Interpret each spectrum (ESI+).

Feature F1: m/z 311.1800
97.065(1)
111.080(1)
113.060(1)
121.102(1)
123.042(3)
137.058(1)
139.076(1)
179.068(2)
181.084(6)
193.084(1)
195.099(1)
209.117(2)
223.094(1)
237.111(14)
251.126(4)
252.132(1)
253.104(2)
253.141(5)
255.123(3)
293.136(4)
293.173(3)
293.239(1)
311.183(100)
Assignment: Likely formula C15H28O5 ([M+Na]+, ion C15H28NaO5+). Confidence 0.79. RT 4.6 min.
Peak formulas, by exact mass: 97.065 C6H9O+; 111.080 C7H11O+; 121.102 C9H13+; 123.042 C5H8NaO2+; 137.058 C6H10NaO2+; 179.068 C8H12NaO3+; 181.084 C8H14NaO3+; 193.084 C9H14NaO3+; 195.099 C9H16NaO3+; 209.117 C12H17O3+; 223.094 C10H16NaO4+ (C5H12O lost); 237.111 C11H18NaO4+ (C4H10O lost); 251.126 C12H20NaO4+ (C3H8O lost); 253.104 C11H18NaO5+ (C4H10 lost); 253.141 C12H22NaO4+ (C3H6O lost); 293.173 C15H26NaO4+ (H2O lost); 311.183 C15H28NaO5+ precursor

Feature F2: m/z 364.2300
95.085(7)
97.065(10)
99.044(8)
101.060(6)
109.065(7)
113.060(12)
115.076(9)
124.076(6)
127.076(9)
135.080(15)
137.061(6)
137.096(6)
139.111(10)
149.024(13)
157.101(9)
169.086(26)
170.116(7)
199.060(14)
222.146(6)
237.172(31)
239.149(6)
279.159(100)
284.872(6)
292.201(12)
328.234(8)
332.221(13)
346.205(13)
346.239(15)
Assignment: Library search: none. Formula candidates: C17H34NO7+ (82% of fragment height). Fragments with one fitting formula: 157.101 C12H13+, 137.061 C8H9O2+, 124.076 C7H10NO+, 95.085 C7H11+. RT 5.3 min.

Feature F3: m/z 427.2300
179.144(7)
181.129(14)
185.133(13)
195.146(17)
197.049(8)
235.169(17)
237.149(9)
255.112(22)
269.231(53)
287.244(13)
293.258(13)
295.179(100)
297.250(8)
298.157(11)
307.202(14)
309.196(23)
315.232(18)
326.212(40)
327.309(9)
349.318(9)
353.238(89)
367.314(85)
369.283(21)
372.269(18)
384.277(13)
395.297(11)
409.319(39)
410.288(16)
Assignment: Ion formula C20H36NaO8+; adduct and structure open. A better scan would help confirm this. Much of the strong signal is not assigned to this ion. RT 5.0 min.

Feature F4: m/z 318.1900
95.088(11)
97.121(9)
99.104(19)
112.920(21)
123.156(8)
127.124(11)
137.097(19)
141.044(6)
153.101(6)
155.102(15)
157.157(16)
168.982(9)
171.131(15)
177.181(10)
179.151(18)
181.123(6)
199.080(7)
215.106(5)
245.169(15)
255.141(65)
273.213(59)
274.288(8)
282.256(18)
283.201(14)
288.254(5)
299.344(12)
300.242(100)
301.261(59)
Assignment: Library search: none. No formula scored well. Fragments with one fitting formula: 137.097 C9H13O+, 127.124 C7H15N2+. RT 5.0 min.

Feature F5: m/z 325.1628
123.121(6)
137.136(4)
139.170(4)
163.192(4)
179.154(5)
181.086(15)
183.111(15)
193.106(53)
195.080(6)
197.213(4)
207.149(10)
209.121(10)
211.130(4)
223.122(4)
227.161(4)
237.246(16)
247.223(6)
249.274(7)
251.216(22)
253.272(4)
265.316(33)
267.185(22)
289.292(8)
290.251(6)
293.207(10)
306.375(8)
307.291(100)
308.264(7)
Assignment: Ion formula C15H26NaO6+; adduct and structure open. A better scan would help confirm this. Much of the strong signal is not assigned to this ion. RT 5.1 min.

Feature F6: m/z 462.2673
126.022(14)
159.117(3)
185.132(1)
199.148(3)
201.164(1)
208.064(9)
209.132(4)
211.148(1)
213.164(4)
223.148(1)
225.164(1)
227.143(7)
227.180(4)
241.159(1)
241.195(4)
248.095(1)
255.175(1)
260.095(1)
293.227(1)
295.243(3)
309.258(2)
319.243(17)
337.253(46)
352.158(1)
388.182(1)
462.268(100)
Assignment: Tentative composition C26H40NO4S+. Confidence 0.64. RT 4.4 min.
Peak formulas, by exact mass: 126.022 C2H8NO3S+; 159.117 C12H15+; 199.148 C15H19+; 208.064 C7H14NO4S+; 209.132 C16H17+; 213.164 C16H21+; 227.143 C16H19O+; 227.180 C17H23+; 241.195 C18H25+; 295.243 C22H31+; 309.258 C23H33+; 319.243 C24H31+; 337.253 C24H33O+; 462.268 C26H40NO4S+ precursor

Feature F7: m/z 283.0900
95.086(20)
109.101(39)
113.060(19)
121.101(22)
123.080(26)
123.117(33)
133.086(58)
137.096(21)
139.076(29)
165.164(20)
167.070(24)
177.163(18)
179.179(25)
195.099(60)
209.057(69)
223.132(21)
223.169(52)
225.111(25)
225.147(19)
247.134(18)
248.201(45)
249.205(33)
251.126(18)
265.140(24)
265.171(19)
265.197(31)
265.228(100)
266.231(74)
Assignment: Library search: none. No formula scored well. RT 4.6 min.

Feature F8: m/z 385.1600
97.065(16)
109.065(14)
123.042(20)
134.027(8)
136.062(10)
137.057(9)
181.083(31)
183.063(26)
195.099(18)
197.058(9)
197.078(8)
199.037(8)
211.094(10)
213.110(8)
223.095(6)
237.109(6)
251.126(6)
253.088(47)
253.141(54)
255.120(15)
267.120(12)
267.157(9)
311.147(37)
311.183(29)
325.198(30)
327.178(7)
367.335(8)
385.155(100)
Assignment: Tentative composition C17H25N2O8+. This spectrum alone may not be enough to confirm it. RT 4.2 min.

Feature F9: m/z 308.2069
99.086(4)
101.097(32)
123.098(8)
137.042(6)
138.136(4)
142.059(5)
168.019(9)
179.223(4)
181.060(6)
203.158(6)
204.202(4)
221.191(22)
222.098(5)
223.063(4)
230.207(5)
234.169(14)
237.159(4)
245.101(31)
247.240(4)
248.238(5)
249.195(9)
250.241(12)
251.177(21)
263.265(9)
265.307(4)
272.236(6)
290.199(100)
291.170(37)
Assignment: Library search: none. No formula scored well. RT 4.3 min.

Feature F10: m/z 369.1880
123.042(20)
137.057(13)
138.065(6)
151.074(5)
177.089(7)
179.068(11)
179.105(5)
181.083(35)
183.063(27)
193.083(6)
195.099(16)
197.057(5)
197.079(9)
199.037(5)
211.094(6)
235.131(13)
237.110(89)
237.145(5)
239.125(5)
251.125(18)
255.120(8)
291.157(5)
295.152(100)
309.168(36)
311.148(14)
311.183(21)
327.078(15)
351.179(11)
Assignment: Likely formula C17H30O7 ([M+Na]+, ion C17H30NaO7+). Confidence 0.82. RT 4.6 min.
Peak formulas, by exact mass: 123.042 C5H8NaO2+; 137.057 C6H10NaO2+; 151.074 C7H12NaO2+; 177.089 C9H14NaO2+; 179.068 C8H12NaO3+; 179.105 C9H16NaO2+; 181.083 C8H14NaO3+; 183.063 C7H12NaO4+; 193.083 C9H14NaO3+; 195.099 C9H16NaO3+; 197.079 C8H14NaO4+; 211.094 C9H16NaO4+; 235.131 C12H20NaO3+; 237.110 C11H18NaO4+; 237.145 C12H22NaO3+; 239.125 C11H20NaO4+; 251.125 C12H20NaO4+; 255.120 C11H20NaO5+; 295.152 C14H24NaO5+ (C3H6O2 lost); 309.168 C15H26NaO5+ (C2H4O2 lost); 311.183 C15H28NaO5+ (C2H2O2 lost); 351.179 C17H28NaO6+ (H2O lost)

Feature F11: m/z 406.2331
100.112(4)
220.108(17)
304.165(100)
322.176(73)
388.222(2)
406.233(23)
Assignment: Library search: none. Formula candidates: C21H32N3O5+ (100% of fragment height). Top candidate: [M+H]+ of C21H31N3O5. If C21H32N3O5+: fragment formulas: 322.176 C16H24N3O4+, 304.165 C16H22N3O3+, 220.108 C11H14N3O2+, 100.112 C6H14N+. RT 4.4 min.

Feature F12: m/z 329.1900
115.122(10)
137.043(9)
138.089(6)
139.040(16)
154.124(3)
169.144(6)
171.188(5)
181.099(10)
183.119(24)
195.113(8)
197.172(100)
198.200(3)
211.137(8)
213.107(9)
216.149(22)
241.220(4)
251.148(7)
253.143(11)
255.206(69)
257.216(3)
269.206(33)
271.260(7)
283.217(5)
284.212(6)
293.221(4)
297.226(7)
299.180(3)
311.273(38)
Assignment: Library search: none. No formula scored well. Fragments with one fitting formula: 139.040 C7H7O3+, 115.122 C6H15N2+. RT 4.9 min.

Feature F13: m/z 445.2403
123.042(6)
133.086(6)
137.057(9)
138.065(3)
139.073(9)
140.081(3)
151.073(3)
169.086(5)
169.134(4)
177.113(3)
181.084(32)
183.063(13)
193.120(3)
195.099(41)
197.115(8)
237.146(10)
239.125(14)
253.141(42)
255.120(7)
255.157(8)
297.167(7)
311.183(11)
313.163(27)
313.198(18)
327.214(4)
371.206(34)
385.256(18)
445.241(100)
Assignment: Tentative composition C20H38NaO9+. Confidence 0.69. RT 4.8 min.
Peak formulas, by exact mass: 123.042 C5H8NaO2+; 133.086 C6H13O3+; 137.057 C6H10NaO2+; 139.073 C6H12NaO2+; 151.073 C7H12NaO2+; 169.086 C9H13O3+; 177.113 C8H17O4+; 181.084 C8H14NaO3+; 183.063 C7H12NaO4+; 193.120 C10H18NaO2+; 195.099 C9H16NaO3+; 197.115 C9H18NaO3+; 237.146 C12H22NaO3+; 239.125 C11H20NaO4+; 253.141 C12H22NaO4+; 255.120 C11H20NaO5+; 255.157 C12H24NaO4+; 297.167 C14H26NaO5+; 313.163 C14H26NaO6+; 313.198 C15H30NaO5+; 445.241 C20H38NaO9+ precursor

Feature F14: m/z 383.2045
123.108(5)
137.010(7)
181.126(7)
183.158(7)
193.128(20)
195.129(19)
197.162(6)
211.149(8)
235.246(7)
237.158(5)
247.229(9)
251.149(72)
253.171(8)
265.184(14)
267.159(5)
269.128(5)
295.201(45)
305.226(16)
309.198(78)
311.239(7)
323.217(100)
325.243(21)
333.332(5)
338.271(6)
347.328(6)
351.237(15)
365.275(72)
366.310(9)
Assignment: Tentative composition C18H32NaO7+. A better scan would help confirm this. Much of the strong signal is not assigned to this ion. RT 4.8 min.

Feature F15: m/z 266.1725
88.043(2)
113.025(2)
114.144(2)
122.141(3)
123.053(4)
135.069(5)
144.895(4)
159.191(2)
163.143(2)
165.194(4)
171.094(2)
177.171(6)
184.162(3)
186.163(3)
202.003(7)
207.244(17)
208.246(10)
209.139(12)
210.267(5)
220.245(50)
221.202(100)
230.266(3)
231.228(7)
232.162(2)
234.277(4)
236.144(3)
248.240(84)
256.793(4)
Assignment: Tentative composition C13H25NNaO3+. Another ion of the same compound would help confirm this. Much of the strong signal is not assigned to this ion. RT 4.1 min.

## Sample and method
Species: Mus musculus; MERS coronavirus
Acquired on: LTQ Orbitrap Velos
Study design: Lipidomics of lungs from hDPP4 transgenic mice infected with mouse-adapted icMERS-CoV at two doses, compared with mock-infected controls, sampled on days 2, 4 and 7. The study is part of a multi-omics compendium of host responses to viral infection.
Preparation in this study: MPLEx chloroform/methanol extraction of lung homogenate; lipid (organic) phase analysed by LC-MS/MS on an LTQ Orbitrap Velos, positive mode, HSS T3 column.
Treatment: icMERS-CoV MA1 infection, 5x10^6 pfu
Material: lung
Strain: C57BL/6J-hDPP4
Time: day 7
Dose: 5x10^6 pfu
Method: lipidomics LC-MS/MS positive mode, LTQ Orbitrap Velos, HSS T3
Data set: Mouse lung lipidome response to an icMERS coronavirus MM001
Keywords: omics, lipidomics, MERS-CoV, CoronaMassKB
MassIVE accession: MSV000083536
